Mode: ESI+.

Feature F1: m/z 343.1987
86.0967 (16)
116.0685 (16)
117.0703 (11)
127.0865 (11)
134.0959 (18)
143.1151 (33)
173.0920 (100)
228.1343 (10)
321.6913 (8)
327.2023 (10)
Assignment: Best ion formula, uncertain: C15H27N4O5+. A better scan would help confirm this. RT = 2.3 min.
Peak assignments: m/z 86.0967 C5H12N+ | m/z 127.0865 C6H11N2O+ | m/z 134.0959 C9H12N+ | m/z 173.0920 C7H13N2O3+
Structure candidates for C15H26N4O5 [M+H]+, most likely first: Leu-Asn-Pro, CC(C)CC(N)C(=O)NC(CC(N)=O)C(=O)N1CCCC1C(=O)O: 0.05 | Asn-Ile-Pro, CCC(C)C(NC(=O)C(N)CC(N)=O)C(=O)N1CCCC1C(=O)O: 0.04 | Asn-Leu-Pro, CC(C)CC(NC(=O)C(N)CC(N)=O)C(=O)N1CCCC1C(=O)O: 0.03 | none of these: 0.88

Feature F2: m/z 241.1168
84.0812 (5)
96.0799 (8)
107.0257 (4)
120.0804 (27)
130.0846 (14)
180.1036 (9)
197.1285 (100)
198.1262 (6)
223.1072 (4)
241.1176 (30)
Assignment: Likely formula C11H16N2O4 ([M+H]+, ion C11H17N2O4+). RT = 2.3 min.
Peak assignments: m/z 84.0812 C5H10N+ | m/z 96.0799 C6H10N+ | m/z 120.0804 C8H10N+ | m/z 130.0846 C6H12NO2+ | m/z 197.1285 C10H17N2O2+ (loss of CO2) | m/z 223.1072 C11H15N2O3+ (loss of H2O) | m/z 241.1176 C11H17N2O4+ precursor

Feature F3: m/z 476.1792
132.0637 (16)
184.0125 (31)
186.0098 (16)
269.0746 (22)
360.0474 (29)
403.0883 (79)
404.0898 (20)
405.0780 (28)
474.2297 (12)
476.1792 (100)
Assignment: Likely formula C20H30ClN3O8 ([M+H]+, ion C20H31ClN3O8+). RT = 2.3 min.
Peak assignments: m/z 186.0098 C11H5ClN+ | m/z 269.0746 C11H13N2O6+ | m/z 360.0474 C14H15ClNO8+ | m/z 403.0883 C16H20ClN2O8+ (loss of C4H11N) | m/z 476.1792 C20H31ClN3O8+ precursor
Structure candidates for C20H30ClN3O8 [M+H]+, most likely first: Metoclopramide N4-glucuronide, CCN(CC)CCNC(=O)c1cc(Cl)c(NC2OC(C(=O)O)C(O)C(O)C2O)cc1OC: 0.38 | CCN(CC)CCNC(=O)c1cc(Cl)c(NOC2OC(C(=O)O)C(O)CC2O)cc1OC (in silico): 0.03 | none of these: 0.59

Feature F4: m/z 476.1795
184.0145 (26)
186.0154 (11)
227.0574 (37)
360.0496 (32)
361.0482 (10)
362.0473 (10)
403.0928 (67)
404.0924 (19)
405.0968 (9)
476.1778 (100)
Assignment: Likely formula C20H30ClN3O8 ([M+H]+, ion C20H31ClN3O8+). RT = 2.3 min

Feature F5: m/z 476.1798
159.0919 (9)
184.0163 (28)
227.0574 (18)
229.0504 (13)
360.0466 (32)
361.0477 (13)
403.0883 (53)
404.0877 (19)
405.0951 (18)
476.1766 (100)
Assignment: Likely formula C20H30ClN3O8 ([M+H]+, ion C20H31ClN3O8+). RT = 2.3 min.
Peak assignments: m/z 159.0919 C9H16Cl+ | m/z 227.0574 C10H12ClN2O2+ | m/z 229.0504 C13H10ClN2+ | m/z 360.0466 C14H15ClNO8+ | m/z 403.0883 C16H20ClN2O8+ (loss of C4H11N) | m/z 476.1766 C20H31ClN3O8+ precursor
Structure candidates for C20H30ClN3O8 [M+H]+, most likely first: Metoclopramide N4-glucuronide, CCN(CC)CCNC(=O)c1cc(Cl)c(NC2OC(C(=O)O)C(O)C(O)C2O)cc1OC: 0.38 | CCN(CC)CCNC(=O)c1cc(Cl)c(NOC2OC(C(=O)O)C(O)CC2O)cc1OC (in silico): 0.03 | none of these: 0.59

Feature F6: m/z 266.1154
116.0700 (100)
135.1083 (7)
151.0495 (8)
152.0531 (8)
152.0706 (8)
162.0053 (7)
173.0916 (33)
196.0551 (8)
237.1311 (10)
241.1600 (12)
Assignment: Small ions: 152.0706 C8H10NO2+, 116.0700 C5H10NO2+. RT = 2.4 min

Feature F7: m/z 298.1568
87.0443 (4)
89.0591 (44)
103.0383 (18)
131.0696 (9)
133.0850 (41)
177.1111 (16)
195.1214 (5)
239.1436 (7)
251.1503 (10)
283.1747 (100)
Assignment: Small ions: 89.0591 C4H9O2+. Often a marker: 89.0591 (polyethylene glycol unit); isomers are possible. RT = 2.4 min

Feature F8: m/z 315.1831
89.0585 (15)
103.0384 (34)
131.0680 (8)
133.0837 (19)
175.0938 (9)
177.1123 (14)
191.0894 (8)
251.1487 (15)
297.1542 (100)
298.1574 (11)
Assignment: Probably not a sample metabolite as such: magnesium adduct ion, MgC15H31O3S+. RT = 2.4 min

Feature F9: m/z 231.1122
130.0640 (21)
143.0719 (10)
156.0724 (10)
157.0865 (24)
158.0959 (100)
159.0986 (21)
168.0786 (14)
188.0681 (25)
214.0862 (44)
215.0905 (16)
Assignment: Ranked ion formulas (unconfirmed): C13H15N2O2+ 0.96. If right, neutral C13H14N2O2, [M+H]+. Under C13H15N2O2+: fragment formulas: 214.0862 C13H12NO2+, 158.0959 C11H12N+, 130.0640 C9H8N+. RT = 2.4 min

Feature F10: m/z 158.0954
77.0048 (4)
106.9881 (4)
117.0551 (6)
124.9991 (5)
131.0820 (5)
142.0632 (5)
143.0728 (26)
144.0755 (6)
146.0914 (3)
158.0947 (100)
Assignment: Best ion formula, uncertain: C11H12N+. A better scan would help confirm this. RT = 2.5 min

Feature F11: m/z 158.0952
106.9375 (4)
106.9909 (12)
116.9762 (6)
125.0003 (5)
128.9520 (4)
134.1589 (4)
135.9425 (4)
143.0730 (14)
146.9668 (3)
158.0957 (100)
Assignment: Ion formula C11H12N+; adduct and structure open. A better scan would help confirm this. RT = 2.5 min

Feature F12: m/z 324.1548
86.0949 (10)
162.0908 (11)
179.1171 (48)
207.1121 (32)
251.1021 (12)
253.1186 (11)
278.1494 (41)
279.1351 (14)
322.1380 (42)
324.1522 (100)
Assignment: Ranked ion formulas (unconfirmed): C15H22N3O5+ 0.85. If right, neutral C15H21N3O5, [M+H]+. Under C15H22N3O5+: main product ions: 278.1494 C14H20N3O3+, 251.1021 C12H15N2O4+, 207.1121 C11H15N2O2+, 179.1171 C10H15N2O+, 162.0908 C10H12NO+. Precursor loses CH2O2 to 278.1494. RT = 2.5 min

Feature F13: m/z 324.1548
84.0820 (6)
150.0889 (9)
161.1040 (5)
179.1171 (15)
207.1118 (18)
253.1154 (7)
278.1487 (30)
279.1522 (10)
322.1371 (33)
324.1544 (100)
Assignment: Best ion formula, uncertain: C15H22N3O5+. RT = 2.5 min

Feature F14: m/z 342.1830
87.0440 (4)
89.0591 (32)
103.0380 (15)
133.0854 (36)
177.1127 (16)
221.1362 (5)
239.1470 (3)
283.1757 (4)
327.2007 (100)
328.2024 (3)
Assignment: Probably not a sample metabolite as such: magnesium adduct ion, MgC18H28N3S+. RT = 2.6 min

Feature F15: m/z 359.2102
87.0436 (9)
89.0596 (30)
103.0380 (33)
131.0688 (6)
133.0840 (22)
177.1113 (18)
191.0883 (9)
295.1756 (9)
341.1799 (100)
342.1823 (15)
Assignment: Probably not a sample metabolite as such: magnesium adduct ion, MgC17H35O4S+. RT = 2.6 min

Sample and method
Species: Homo sapiens
Mass spectrometer: maXis impact HD
Extract: 90% ethanol-water
Method: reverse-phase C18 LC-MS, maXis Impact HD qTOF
Material: stool (fecal swab)
Project: American Gut Phase 1 - Metabolomics
Keywords: human, stool, fecal, metabolome
